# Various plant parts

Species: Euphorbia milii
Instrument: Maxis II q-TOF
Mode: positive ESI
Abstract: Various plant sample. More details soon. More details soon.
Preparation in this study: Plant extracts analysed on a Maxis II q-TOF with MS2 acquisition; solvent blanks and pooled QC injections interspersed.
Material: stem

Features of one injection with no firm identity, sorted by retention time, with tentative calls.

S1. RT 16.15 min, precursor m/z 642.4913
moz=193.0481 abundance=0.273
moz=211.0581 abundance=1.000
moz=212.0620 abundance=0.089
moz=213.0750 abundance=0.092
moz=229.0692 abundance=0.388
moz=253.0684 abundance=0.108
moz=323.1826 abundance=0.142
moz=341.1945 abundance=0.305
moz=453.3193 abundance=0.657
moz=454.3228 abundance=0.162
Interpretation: Ion C36H68NO8+, likely [M+NH4]+ of C36H64O8; structure open. (p = 0.88).
Peak formulas, by exact mass: 453.3193: C26H45O6+; 341.1945: C18H29O6+; 253.0684: C12H13O6+; 229.0692: C10H13O6+; 213.0750: C10H13O5+; 211.0581: C10H11O5+; 193.0481: C10H9O4+

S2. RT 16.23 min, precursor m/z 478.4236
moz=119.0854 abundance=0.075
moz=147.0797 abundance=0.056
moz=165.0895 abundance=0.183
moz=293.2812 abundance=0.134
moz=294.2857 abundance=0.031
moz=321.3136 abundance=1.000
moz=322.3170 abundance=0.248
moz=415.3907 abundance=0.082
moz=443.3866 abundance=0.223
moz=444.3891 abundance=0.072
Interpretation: Ion C30H56NO3+, likely [M+NH4]+ of C30H52O3; structure open. (p = 0.78).
Peak formulas, by exact mass: 443.3866: C30H51O2+ (loss of H2O + NH3); 415.3907: C29H51O+ (loss of CH5NO2); 321.3136: C22H41O+; 293.2812: C20H37O+; 165.0895: C10H13O2+; 147.0797: C10H11O+; 119.0854: C9H11+

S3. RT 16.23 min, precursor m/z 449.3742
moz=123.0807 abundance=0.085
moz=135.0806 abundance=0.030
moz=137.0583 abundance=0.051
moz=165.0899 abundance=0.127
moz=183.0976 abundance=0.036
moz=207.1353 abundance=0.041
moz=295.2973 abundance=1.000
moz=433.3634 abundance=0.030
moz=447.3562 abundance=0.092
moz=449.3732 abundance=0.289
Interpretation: Ion C30H50NaO+, likely [M+Na]+ of C30H50O; structure open. This ion alone may not settle the call. (p = 0.86).
Peak formulas, by exact mass: 449.3732: C30H50NaO+ precursor; 295.2973: C20H39O+; 123.0807: C8H11O+

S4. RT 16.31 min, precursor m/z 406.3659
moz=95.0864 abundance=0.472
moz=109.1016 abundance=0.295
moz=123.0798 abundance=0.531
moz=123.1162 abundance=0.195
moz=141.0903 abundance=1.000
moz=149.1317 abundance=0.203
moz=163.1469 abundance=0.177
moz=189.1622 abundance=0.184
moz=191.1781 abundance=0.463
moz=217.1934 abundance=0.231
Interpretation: Ion C26H48NO2+, likely [M+NH4]+ of C26H44O2; structure open. (p = 0.89).
Peak formulas, by exact mass: 217.1934: C16H25+; 191.1781: C14H23+; 189.1622: C14H21+; 163.1469: C12H19+; 149.1317: C11H17+; 141.0903: C8H13O2+; 123.1162: C9H15+; 123.0798: C8H11O+; 109.1016: C8H13+; 95.0864: C7H11+

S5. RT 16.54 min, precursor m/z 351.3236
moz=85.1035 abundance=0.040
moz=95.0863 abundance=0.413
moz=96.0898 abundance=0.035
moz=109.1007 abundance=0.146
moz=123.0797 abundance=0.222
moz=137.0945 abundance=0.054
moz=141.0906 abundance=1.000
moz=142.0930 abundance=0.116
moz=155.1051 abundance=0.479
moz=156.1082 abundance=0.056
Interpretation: Formula candidates: C23H43O2+ (76% of fragment height). Assuming C23H43O2+: main product ions: 155.1051 C9H15O2+, 141.0906 C8H13O2+, 137.0945 C9H13O+, 123.0797 C8H11O+, 109.1007 C8H13+, 95.0863 C7H11+.

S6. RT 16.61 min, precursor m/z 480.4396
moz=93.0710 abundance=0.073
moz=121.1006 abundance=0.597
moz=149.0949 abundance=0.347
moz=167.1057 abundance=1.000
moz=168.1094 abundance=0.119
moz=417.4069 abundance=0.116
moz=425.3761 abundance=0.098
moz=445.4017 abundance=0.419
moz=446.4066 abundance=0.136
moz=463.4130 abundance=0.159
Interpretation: Ion C30H58NO3+, likely [M+NH4]+ of C30H54O3; structure open. (p = 0.79).
Peak formulas, by exact mass: 463.4130: C30H55O3+ (loss of NH3); 445.4017: C30H53O2+ (loss of H2O + NH3); 417.4069: C29H53O+ (loss of CH5NO2); 167.1057: C10H15O2+; 149.0949: C10H13O+; 121.1006: C9H13+; 93.0710: C7H9+

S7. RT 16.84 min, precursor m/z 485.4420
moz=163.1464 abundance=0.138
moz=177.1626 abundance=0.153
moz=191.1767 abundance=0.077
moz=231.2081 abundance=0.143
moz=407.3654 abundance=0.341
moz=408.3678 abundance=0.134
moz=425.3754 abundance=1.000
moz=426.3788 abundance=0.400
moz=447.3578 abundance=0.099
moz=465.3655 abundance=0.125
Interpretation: Ion formula probably C32H57N2O+. This ion alone may not settle the call. (p = 0.78).
Peak formulas, by exact mass: 425.3754: C30H49O+ (loss of C2H8N2); 407.3654: C30H47+ (loss of C2H10N2O); 231.2081: C17H27+; 177.1626: C13H21+; 163.1464: C12H19+

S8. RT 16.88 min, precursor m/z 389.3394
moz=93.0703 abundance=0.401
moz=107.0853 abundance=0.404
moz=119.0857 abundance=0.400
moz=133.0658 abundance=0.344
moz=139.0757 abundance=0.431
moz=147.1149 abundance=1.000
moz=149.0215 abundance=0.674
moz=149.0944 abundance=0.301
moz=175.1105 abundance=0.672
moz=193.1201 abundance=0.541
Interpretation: Small ions: 93.0703 C7H9+.
